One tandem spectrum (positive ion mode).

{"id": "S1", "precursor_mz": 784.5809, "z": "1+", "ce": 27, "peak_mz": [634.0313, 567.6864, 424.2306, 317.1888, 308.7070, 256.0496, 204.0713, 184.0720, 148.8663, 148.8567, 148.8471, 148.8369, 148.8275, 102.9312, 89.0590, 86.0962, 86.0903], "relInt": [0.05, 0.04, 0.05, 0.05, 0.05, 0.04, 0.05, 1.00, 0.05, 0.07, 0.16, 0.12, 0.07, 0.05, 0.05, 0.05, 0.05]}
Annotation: By mass alone: 89.0590 C4H9O2+, 86.0962 C5H12N+. Observed at 22 s.

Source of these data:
Sample origin: Helicoverpa armigera
Acquired on: Thermo Fusion Tribrid Orbitrap
Study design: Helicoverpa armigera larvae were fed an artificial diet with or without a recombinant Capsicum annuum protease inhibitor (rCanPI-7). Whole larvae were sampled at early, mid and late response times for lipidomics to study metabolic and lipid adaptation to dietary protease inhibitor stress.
Time: late response (48 h)
Material: whole larvae
Medium: artificial diet
Treatment: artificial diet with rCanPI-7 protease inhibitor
Method: positive mode
Dataset: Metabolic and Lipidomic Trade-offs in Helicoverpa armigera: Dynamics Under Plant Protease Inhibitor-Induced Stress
